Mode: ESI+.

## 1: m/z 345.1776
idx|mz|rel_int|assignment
1|86.063|3|
2|115.050|4|C4H7N2O2+
3|115.093|4|
4|131.081|10|
5|132.959|3|
6|143.084|3|C6H11N2O2+
7|145.098|5|C6H13N2O2+
8|157.002|3|
9|164.043|3|
10|187.157|4|C8H19N4O+
11|193.093|5|C5H13N4O4+
12|195.039|3|
13|195.118|8|
14|204.112|4|
15|216.101|6|
16|225.127|5|C11H17N2O3+
17|226.119|5|C10H16N3O3+
18|227.020|4|
19|228.113|4|C13H14N3O+
20|228.138|3|
21|243.153|4|
22|268.148|4|
23|270.112|4|
24|270.147|11|C12H20N3O4+
25|285.018|5|
26|285.157|41|C12H21N4O4+
27|286.164|5|
28|298.083|4|
29|303.165|26|C12H23N4O5+
30|304.160|5|
31|308.139|3|
32|313.890|4|
33|325.017|3|
34|327.164|4|
35|331.073|3|
36|345.178|100|C14H25N4O6+ (precursor)
ID: Tentatively Rhodotorulic acid, CC(=O)N(O)CCCC1N=C(O)C(CCCN(O)C(C)=O)N=C1O (C14H24N4O6, [M+H]+). Estimated probability 0.58. Retention time: 1.4 min.
Possible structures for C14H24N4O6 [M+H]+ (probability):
58% Rhodotorulic acid, CC(=O)N(O)CCCC1N=C(O)C(CCCN(O)C(C)=O)N=C1O
42% not listed

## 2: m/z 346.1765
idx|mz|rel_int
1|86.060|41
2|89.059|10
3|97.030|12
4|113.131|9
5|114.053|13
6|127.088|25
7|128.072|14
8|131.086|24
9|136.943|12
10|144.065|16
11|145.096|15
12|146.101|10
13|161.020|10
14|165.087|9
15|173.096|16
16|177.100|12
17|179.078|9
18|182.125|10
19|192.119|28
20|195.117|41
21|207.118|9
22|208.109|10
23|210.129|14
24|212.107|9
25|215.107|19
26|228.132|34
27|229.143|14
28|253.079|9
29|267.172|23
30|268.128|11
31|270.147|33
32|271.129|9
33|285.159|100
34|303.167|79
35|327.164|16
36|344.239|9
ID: Fragments with one fitting formula: 97.030 C5H5O2+, 89.059 C4H9O2+, 86.060 C4H8NO+. No confident formula. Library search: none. Retention time: 1.5 min.

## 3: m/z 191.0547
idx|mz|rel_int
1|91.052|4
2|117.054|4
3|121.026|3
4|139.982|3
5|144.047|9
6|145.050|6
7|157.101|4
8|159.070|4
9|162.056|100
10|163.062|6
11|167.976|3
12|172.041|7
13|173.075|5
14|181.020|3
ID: Tentatively Kynurenic acid, O=C(O)c1cc(=O)c2ccccc2[nH]1 (C10H7NO3, [M+H]+). What was isolated is the M+1 isotope of that ion. Estimated probability 0.53. Retention time: 1.9 min.

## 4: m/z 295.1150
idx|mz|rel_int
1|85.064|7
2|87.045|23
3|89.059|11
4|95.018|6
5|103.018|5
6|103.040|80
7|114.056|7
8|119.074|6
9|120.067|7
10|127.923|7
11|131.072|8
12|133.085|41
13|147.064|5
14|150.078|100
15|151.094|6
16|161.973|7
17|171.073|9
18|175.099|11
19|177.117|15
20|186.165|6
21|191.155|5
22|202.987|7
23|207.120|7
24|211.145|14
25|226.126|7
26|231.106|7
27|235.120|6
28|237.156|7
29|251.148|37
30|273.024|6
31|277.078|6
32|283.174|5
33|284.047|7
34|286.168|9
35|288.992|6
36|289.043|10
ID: Fragments with one fitting formula: 114.056 C5H8NO2+, 103.040 C4H7O3+, 89.059 C4H9O2+, 87.045 C4H7O2+. No confident formula. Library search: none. Retention time: 2.2 min.

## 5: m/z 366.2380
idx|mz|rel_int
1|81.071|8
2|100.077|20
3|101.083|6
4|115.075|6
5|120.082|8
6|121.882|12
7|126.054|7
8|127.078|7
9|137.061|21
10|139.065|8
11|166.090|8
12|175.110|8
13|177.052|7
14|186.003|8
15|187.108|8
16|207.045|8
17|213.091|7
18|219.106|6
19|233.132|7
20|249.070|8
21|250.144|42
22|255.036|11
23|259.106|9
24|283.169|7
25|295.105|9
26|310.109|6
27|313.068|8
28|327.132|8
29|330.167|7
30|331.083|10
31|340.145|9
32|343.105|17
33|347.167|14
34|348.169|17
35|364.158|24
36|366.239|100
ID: Fragments with one fitting formula: 127.078 C7H11O2+, 120.082 C8H10N+, 100.077 C5H10NO+, 81.071 C6H9+. Commonly read as 120.082 (phenylalanine immonium), though other structures fit. No confident formula. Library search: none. Retention time: 2.2 min.

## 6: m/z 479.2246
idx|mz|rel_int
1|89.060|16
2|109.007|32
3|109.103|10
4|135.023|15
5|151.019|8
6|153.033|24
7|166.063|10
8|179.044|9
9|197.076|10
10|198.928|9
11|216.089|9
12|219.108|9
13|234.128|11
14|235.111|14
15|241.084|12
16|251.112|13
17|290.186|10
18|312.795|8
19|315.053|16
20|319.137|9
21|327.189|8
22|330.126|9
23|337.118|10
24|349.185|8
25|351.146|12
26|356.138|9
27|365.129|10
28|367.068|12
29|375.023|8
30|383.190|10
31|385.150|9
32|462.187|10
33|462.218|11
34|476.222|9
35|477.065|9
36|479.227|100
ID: Fragments with one fitting formula: 109.103 C8H13+, 89.060 C4H9O2+. Commonly read as 89.060 (polyethylene glycol unit), though other structures fit. No confident formula. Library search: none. Retention time: 2.4 min.

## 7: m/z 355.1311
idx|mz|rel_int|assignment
1|79.057|12|
2|84.081|9|C5H10N+
3|86.096|9|C5H12N+
4|87.046|7|C4H7O2+
5|103.036|8|
6|130.064|13|
7|131.053|15|
8|131.076|9|
9|133.084|8|
10|134.026|8|
11|156.081|19|C11H10N+
12|158.085|6|
13|171.073|8|
14|186.092|38|C12H12NO+
15|193.114|10|
16|206.067|7|
17|209.027|9|
18|217.068|7|C16H9O+
19|217.157|7|
20|219.130|9|
21|221.125|9|
22|232.098|100|C13H14NO3+
23|233.019|7|
24|233.102|9|
25|235.114|7|C17H15O+
26|239.114|9|
27|248.076|7|
28|250.055|7|
29|263.105|9|C13H15N2O4+
30|274.158|7|
31|300.125|7|C17H18NO4+
32|311.052|8|
33|311.163|10|
34|342.101|8|
35|353.209|15|
36|355.129|23|C19H19N2O5+ (precursor)
ID: Best ion formula, uncertain: C19H19N2O5+. A better scan would help confirm this. Estimated probability 0.71. Retention time: 2.5 min.
Possible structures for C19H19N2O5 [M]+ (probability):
13% O=C(C=Cc1ccccc1)NC(CC[n+]1cccc(C(=O)O)c1)C(=O)O (in silico)
87% not listed

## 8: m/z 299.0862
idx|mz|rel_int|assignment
1|109.056|3|
2|114.035|3|
3|128.052|3|C9H6N+
4|129.095|2|
5|130.065|4|C9H8N+
6|149.055|3|
7|149.101|3|
8|152.060|3|
9|160.024|6|C9H6NS+
10|164.080|3|
11|167.063|3|C11H7N2+
12|183.121|3|
13|194.084|4|
14|211.036|3|C12H7N2S+
15|211.122|6|
16|213.050|10|C12H9N2S+
17|214.058|7|
18|215.062|7|
19|221.109|4|C15H13N2+
20|221.154|3|
21|222.120|4|
22|227.175|3|
23|240.033|7|
24|240.072|3|
25|241.111|3|
26|243.027|2|
27|249.122|2|
28|252.163|3|
29|254.141|4|
30|255.096|39|C15H15N2S+
31|256.093|5|
32|266.056|6|
33|279.205|3|
34|283.172|4|
35|297.152|2|
36|299.086|100|C16H15N2O2S+ (precursor)
ID: Best ion formula, uncertain: C16H15N2O2S+. A better scan would help confirm this. Estimated probability 0.69. Retention time: 2.8 min.

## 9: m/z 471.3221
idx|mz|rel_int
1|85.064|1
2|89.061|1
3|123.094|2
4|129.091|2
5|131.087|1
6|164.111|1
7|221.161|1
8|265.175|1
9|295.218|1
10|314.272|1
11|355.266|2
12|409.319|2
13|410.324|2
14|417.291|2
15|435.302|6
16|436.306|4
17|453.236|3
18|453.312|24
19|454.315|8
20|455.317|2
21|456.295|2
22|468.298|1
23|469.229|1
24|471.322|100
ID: Losses from the precursor: H2O to 453.312, 2 H2O to 435.302. Fragments with one fitting formula: 131.087 C10H11+, 123.094 C7H11N2+, 89.061 C4H9O2+. No confident formula. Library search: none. Retention time: 3.8 min.

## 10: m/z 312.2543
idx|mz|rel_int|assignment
1|95.086|24|C7H11+
2|105.033|4|C7H5O+
3|107.088|7|C8H11+
4|112.113|100|C7H14N+
5|113.122|8|
6|124.043|3|
7|139.110|3|
8|171.011|3|
9|179.106|3|
10|187.099|4|
11|193.118|3|
12|226.158|3|
13|226.181|4|
14|244.055|5|
15|266.702|7|
16|275.199|3|
17|282.115|3|
18|293.179|3|
19|294.215|4|
20|294.240|5|
21|301.708|3|
22|312.256|45|C18H34NO3+ (precursor)
ID: Likely formula C18H33NO3 ([M+H]+, ion C18H34NO3+). Estimated probability 0.83. Retention time: 4.2 min.

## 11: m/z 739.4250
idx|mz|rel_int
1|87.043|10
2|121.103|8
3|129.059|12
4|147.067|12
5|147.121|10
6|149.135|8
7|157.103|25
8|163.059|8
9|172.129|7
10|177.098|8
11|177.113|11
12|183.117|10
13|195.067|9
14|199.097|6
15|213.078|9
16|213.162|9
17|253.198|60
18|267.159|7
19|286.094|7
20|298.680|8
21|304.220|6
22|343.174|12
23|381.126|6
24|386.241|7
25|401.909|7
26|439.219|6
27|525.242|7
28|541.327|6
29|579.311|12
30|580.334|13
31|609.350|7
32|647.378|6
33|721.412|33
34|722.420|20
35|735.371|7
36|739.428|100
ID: Fragments with one fitting formula: 157.103 C12H13+, 149.135 C11H17+, 121.103 C9H13+, 87.043 C4H7O2+. Tentative formulas, best first: C34H63N2O15+ (88% of fragment height). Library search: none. Retention time: 4.2 min.

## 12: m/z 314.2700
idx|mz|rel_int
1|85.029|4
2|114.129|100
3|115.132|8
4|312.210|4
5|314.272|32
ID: Best ion formula, uncertain: C18H36NO3+. This ion alone may not settle the call. Estimated probability 0.72. Retention time: 4.3 min.

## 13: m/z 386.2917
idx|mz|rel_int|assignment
1|79.059|7|
2|119.087|16|C9H11+
3|139.059|5|
4|140.145|34|C9H18N+
5|145.106|5|
6|164.119|6|
7|167.104|6|
8|185.138|5|
9|186.149|100|C10H20NO2+
10|198.159|5|
11|210.139|5|
12|211.152|5|C16H19+
13|217.104|5|
14|220.176|5|
15|225.182|5|
16|237.164|5|
17|239.141|5|
18|243.131|5|
19|247.143|5|
20|249.138|7|
21|252.184|5|C11H26NO5+
22|253.154|6|
23|281.185|7|
24|302.188|5|
25|303.216|6|C16H31O5+
26|330.179|5|
27|332.102|6|
28|339.235|5|
29|349.218|17|
30|352.246|5|
31|353.263|5|
32|367.162|5|
33|367.230|20|
34|384.171|5|
35|384.373|5|
36|386.294|33|C21H40NO5+ (precursor)
ID: Best ion formula, uncertain: C21H40NO5+. A better scan would help confirm this. Estimated probability 0.70. Retention time: 4.3 min.

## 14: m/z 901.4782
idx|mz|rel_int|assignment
1|85.030|6|C4H5O2+
2|129.057|18|C6H9O3+
3|147.067|22|C6H11O4+
4|175.113|4|
5|253.196|22|C19H25+
6|254.198|6|
7|255.083|3|
8|271.206|24|C19H27O+
9|272.208|6|
10|273.098|10|C12H17O7+
11|283.245|5|C21H31+
12|309.118|29|C12H21O9+
13|310.121|4|
14|395.296|4|
15|413.309|37|C27H41O3+
16|414.308|14|
17|427.243|7|C33H31+
18|428.255|4|
19|431.316|100|C27H43O4+
20|432.320|18|
21|433.320|5|
22|471.167|7|C25H27O9+
23|593.368|10|C33H53O9+
24|739.421|7|C35H63O16+
25|755.417|8|C35H63O17+
26|901.476|4|C45H73O18+ (precursor)
ID: [M+H]+ of C45H72O18; a weak lead is CC1OC(OC2C(OC3CCC4(C)C(=CCC5C4CCC4(C)C5CC5OC6(CCC(CO)CO6)C(C)C54)C3)OC(CO)C(O)C2OC2OC(CO)C(O)C(O)C2O)C(O)C(O)C1O or something close to it. Class: Steroids and steroid derivatives. Estimated probability 0.52. Retention time: 4.4 min.

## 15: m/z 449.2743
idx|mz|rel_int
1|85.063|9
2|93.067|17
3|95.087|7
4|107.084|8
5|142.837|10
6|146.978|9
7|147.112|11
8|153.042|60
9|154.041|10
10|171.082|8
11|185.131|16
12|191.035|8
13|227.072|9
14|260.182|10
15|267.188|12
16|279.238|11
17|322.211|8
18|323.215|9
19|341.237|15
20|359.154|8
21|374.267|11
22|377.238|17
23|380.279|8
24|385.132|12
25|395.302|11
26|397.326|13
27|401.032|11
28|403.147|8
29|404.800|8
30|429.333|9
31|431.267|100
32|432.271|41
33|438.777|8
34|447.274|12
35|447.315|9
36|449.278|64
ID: Losses from the precursor: H2O to 431.267. Fragments with one fitting formula: 147.112 C6H15N2O2+, 95.087 C7H11+. No confident formula. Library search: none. Retention time: 4.5 min.

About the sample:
Species: Homo sapiens
Instrument: maXis
Study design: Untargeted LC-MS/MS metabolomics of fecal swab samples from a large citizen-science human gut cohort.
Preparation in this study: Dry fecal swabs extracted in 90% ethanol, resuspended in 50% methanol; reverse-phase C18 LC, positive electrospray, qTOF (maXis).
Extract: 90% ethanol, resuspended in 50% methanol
Material: feces
Data set: AmericanGut3K dataset
Tags: Fecal
Accession: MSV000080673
